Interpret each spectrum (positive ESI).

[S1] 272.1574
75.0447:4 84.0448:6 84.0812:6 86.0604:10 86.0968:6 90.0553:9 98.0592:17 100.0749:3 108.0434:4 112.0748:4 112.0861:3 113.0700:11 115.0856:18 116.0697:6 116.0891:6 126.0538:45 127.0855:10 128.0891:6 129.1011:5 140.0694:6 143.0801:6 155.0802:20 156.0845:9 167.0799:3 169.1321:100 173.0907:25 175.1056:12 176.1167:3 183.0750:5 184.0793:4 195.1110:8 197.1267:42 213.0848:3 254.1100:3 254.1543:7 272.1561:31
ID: Losses from the precursor: C2H5NO2 to 197.1267. Fragments with one fitting formula: 173.0907 C7H13N2O3+, 169.1321 C9H17N2O+, 155.0802 C7H11N2O2+, 143.0801 C6H11N2O2+, 140.0694 C7H10NO2+, 129.1011 C6H13N2O+, 126.0538 C6H8NO2+, 116.0697 C5H10NO2+, 115.0856 C5H11N2O+. Ranked ion formulas (unconfirmed): C12H22N3O4+, score 0.09. RT = 25 s

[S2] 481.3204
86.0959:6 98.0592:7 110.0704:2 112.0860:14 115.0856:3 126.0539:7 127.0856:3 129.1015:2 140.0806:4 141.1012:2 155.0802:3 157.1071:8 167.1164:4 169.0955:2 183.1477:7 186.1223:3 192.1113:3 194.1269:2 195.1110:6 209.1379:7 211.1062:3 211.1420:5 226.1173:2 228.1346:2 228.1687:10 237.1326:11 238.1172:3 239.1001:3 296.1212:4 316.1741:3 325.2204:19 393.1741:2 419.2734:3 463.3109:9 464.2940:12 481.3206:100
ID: Losses from the precursor: NH3 to 464.2940, H2O to 463.3109. Fragments with one fitting formula: 167.1164 C9H15N2O+, 157.1071 C6H13N4O+, 155.0802 C7H11N2O2+, 141.1012 C7H13N2O+, 140.0806 C6H10N3O+, 129.1015 C6H13N2O+, 127.0856 C6H11N2O+, 126.0539 C6H8NO2+, 115.0856 C5H11N2O+, 112.0860 C5H10N3+, 110.0704 C5H8N3+, 98.0592 C5H8NO+, 86.0959 C5H12N+. Often a marker: 86.0959 (leucine or isoleucine immonium); isomers are possible. RT = 38 s

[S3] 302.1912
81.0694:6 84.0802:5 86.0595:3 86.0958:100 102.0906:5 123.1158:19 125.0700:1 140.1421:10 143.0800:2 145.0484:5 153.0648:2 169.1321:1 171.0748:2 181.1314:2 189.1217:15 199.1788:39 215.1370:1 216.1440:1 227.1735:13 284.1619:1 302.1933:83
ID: Fragments with one fitting formula: 140.1421 C9H18N+, 123.1158 C9H15+, 86.0958 C5H12N+, 84.0802 C5H10N+, 81.0694 C6H9+. Often a marker: 86.0958 (leucine or isoleucine immonium); isomers are possible. RT = 72 s

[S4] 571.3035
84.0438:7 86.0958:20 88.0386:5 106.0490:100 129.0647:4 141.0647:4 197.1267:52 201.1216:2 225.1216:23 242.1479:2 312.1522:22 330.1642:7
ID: Fragments with one fitting formula: 106.0490 C3H8NO3+, 88.0386 C3H6NO2+, 86.0958 C5H12N+, 84.0438 C4H6NO+. Often a marker: 86.0958 (leucine or isoleucine immonium); isomers are possible. RT = 81 s

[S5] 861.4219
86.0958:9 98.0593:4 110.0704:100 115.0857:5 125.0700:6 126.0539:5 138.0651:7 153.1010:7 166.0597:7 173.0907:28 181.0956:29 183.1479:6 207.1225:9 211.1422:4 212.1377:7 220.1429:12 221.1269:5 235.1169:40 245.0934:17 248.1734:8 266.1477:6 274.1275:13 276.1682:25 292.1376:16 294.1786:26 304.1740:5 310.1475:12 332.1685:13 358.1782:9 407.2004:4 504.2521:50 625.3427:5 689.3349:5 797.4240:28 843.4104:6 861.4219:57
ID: Ion C39H61N10O10S+, likely [M+H]+ of C39H60N10O10S; structure open. RT = 102 s.
Peaks:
  m/z 861.4219 C39H61N10O10S+ (precursor)
  m/z 843.4104 C39H59N10O9S+ (H2O lost)
  m/z 689.3349 C27H49N10O9S+
  m/z 248.1734 C14H22N3O+
  m/z 220.1429 C12H18N3O+
  m/z 207.1225 C10H15N4O+
  m/z 183.1479 C10H19N2O+
  m/z 173.0907 C7H13N2O3+
  m/z 166.0597 C7H8N3O2+
  m/z 153.1010 C8H13N2O+
  m/z 138.0651 C6H8N3O+
  m/z 126.0539 C6H8NO2+
  m/z 125.0700 C6H9N2O+
  m/z 115.0857 C5H11N2O+
  m/z 110.0704 C5H8N3+
  m/z 86.0958 C5H12N+

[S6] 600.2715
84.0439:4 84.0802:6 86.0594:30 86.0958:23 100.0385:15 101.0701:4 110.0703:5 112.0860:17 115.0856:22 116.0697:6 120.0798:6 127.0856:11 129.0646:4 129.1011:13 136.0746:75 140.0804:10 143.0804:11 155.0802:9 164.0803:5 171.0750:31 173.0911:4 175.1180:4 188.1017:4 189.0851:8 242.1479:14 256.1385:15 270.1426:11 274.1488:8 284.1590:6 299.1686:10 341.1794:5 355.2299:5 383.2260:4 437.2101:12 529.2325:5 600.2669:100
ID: Fragments with one fitting formula: 171.0750 C7H11N2O3+, 155.0802 C7H11N2O2+, 143.0804 C6H11N2O2+, 140.0804 C6H10N3O+, 136.0746 C8H10NO+, 129.1011 C6H13N2O+, 129.0646 C5H9N2O2+, 127.0856 C6H11N2O+, 120.0798 C8H10N+, 116.0697 C5H10NO2+, 115.0856 C5H11N2O+, 112.0860 C5H10N3+, 110.0703 C5H8N3+, 101.0701 C4H9N2O+, 100.0385 C4H6NO2+, 86.0958 C5H12N+, 86.0594 C4H8NO+, 84.0802 C5H10N+, 84.0439 C4H6NO+. Often a marker: 136.0746 (tyrosine immonium), 86.0958 (leucine or isoleucine immonium); isomers are possible. RT = 109 s

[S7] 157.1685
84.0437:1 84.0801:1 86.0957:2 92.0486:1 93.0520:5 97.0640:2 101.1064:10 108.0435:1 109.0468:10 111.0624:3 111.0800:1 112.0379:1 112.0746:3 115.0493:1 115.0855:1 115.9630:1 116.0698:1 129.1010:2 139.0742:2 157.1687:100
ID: Tentative composition C9H21N2+. RT = 136 s

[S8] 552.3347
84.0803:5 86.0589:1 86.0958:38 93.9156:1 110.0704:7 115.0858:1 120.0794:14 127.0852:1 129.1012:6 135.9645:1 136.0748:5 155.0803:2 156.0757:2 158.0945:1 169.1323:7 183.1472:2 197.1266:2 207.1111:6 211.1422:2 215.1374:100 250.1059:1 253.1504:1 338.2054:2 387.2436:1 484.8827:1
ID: Tentative composition C27H46N5O7+. RT = 174 s.
Peaks:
  m/z 215.1374 C10H19N2O3+
  m/z 207.1111 C11H15N2O2+
  m/z 169.1323 C9H17N2O+
  m/z 136.0748 C8H10NO+
  m/z 129.1012 C6H13N2O+
  m/z 120.0794 C8H10N+
  m/z 110.0704 C5H8N3+
  m/z 86.0958 C5H12N+
  m/z 84.0803 C5H10N+

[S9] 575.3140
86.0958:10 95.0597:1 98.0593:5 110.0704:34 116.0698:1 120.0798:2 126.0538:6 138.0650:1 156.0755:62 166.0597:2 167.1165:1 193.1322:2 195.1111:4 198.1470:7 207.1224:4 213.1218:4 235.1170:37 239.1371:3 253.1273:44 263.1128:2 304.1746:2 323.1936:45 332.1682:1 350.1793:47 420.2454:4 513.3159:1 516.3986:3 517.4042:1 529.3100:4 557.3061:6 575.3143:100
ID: Ion C28H43N6O7+, likely [M+H]+ of C28H42N6O7; structure open. Class: Polypeptides. RT = 180 s.
Peaks:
  m/z 575.3143 C28H43N6O7+ (precursor)
  m/z 529.3100 C27H41N6O5+ (CH2O2 lost)
  m/z 420.2454 C22H34N3O5+
  m/z 350.1793 C16H24N5O4+
  m/z 323.1936 C17H27N2O4+
  m/z 253.1273 C11H17N4O3+
  m/z 239.1371 C12H19N2O3+
  m/z 235.1170 C11H15N4O2+
  m/z 213.1218 C10H17N2O3+
  m/z 207.1224 C10H15N4O+
  m/z 198.1470 C11H20NO2+
  m/z 195.1111 C10H15N2O2+
  m/z 156.0755 C6H10N3O2+
  m/z 126.0538 C6H8NO2+
  m/z 110.0704 C5H8N3+
  m/z 98.0593 C5H8NO+
  m/z 86.0958 C5H12N+

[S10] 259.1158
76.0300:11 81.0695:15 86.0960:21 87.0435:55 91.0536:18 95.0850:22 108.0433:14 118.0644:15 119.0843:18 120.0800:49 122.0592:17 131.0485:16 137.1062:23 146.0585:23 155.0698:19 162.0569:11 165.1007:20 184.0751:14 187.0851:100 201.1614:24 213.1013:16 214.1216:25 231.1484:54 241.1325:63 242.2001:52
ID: Fragments with one fitting formula: 165.1007 C9H13N2O+, 137.1062 C8H13N2+, 122.0592 C7H8NO+, 120.0800 C8H10N+, 119.0843 C9H11+, 118.0644 C8H8N+, 108.0433 C6H6NO+, 95.0850 C7H11+, 91.0536 C7H7+, 87.0435 C4H7O2+, 86.0960 C5H12N+, 81.0695 C6H9+. Often a marker: 120.0800 (phenylalanine immonium), 91.0536 (benzyl or tropylium); isomers are possible. RT = 194 s

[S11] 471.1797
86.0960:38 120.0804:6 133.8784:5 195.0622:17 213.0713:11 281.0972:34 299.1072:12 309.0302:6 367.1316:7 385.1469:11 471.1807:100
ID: Fragments with one fitting formula: 120.0804 C8H10N+, 86.0960 C5H12N+. Often a marker: 120.0804 (phenylalanine immonium), 86.0960 (leucine or isoleucine immonium); isomers are possible. RT = 204 s

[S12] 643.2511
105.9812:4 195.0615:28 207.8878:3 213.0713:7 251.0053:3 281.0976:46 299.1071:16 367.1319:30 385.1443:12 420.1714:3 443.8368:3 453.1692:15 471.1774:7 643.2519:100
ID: Likely CC(O)CC(=O)OC(C)CC(=O)OC(C)CC(=O)OC(C)CC(=O)OC(C)CC(=O)OC(C)CC(=O)OC(C)CC(=O)O (C28H44O15, [M+Na]+). RT = 243 s.
Ranked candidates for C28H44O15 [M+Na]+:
  CC(O)CC(=O)OC(C)CC(=O)OC(C)CC(=O)OC(C)CC(=O)OC(C)CC(=O)OC(C)CC(=O)OC(C)CC(=O)O 0.79
  other 0.21
Peaks:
  m/z 643.2519 C28H44NaO15+ (precursor)
  m/z 453.1692 C20H30NaO10+
  m/z 385.1443 C16H26NaO9+
  m/z 367.1319 C16H24NaO8+
  m/z 299.1071 C12H20NaO7+
  m/z 281.0976 C12H18NaO6+
  m/z 213.0713 C8H14NaO5+
  m/z 195.0615 C8H12NaO4+

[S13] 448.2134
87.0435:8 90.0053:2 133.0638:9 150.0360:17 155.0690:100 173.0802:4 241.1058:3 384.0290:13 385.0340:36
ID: Tentative composition C20H34NO10+. RT = 246 s.
Ranked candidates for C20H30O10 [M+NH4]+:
  CCC(O)COC(=O)C1CCCCC1C(=O)OCC(O)COC(=O)C=CC(=O)OC 0.18
  other 0.82
Peaks:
  m/z 173.0802 C8H13O4+
  m/z 155.0690 C8H11O3+
  m/z 133.0638 C9H9O+
  m/z 87.0435 C4H7O2+

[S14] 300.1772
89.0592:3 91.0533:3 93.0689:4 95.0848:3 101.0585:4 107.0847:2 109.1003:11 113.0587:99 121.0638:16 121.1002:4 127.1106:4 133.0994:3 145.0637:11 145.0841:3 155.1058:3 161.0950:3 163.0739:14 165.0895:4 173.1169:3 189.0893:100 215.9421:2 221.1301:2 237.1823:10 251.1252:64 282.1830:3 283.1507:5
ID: Ion C15H26NO5+, likely [M+NH4]+ of C15H22O5; structure open. RT = 251 s.
Peaks:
  m/z 283.1507 C15H23O5+ (NH3 lost)
  m/z 251.1252 C14H19O4+ (CH7NO lost)
  m/z 189.0893 C12H13O2+
  m/z 163.0739 C10H11O2+
  m/z 145.0637 C10H9O+
  m/z 121.0638 C8H9O+
  m/z 113.0587 C6H9O2+
  m/z 109.1003 C8H13+

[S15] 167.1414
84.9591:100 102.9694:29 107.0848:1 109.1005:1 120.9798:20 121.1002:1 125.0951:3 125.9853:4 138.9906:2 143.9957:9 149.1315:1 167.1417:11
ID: Composition C11H19O+; not identified further. A better scan would help confirm this. Some main peaks are unassigned, so the spectrum may be mixed. RT = 291 s

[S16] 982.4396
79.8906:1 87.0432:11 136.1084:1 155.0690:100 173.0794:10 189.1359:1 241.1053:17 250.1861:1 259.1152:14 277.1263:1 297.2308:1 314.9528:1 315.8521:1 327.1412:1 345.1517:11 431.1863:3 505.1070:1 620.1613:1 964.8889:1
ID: Ion C44H72NO23+, likely [M+NH4]+ of C44H68O23; structure open. RT = 296 s.
Ranked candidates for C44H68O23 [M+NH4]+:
  CC(O)CC(=O)OC(C)CC(=O)OC(C)CC(=O)OC(C)CC(=O)OC(C)CC(=O)OC(C)CC(=O)OC(C)CC(=O)OC(C)CC(=O)OC(C)CC(=O)OC(C)CC(=O)OC(C)CC(=O)O (in silico) 0.20
  other 0.80
Peaks:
  m/z 345.1517 C16H25O8+
  m/z 259.1152 C12H19O6+
  m/z 241.1053 C12H17O5+
  m/z 173.0794 C8H13O4+
  m/z 155.0690 C8H11O3+
  m/z 87.0432 C4H7O2+

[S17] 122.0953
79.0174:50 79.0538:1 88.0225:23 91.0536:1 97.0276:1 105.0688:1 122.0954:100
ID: Composition C8H12N+; not identified further. A better scan would help confirm this. RT = 599 s

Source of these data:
Organism: Homo sapiens
MS platform: Q Exactive
Study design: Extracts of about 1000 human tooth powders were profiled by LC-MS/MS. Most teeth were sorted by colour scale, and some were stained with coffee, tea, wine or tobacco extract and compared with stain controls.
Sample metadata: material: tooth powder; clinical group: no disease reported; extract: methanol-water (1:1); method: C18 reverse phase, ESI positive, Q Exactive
Dataset: phase2 1000 teeth
Accession: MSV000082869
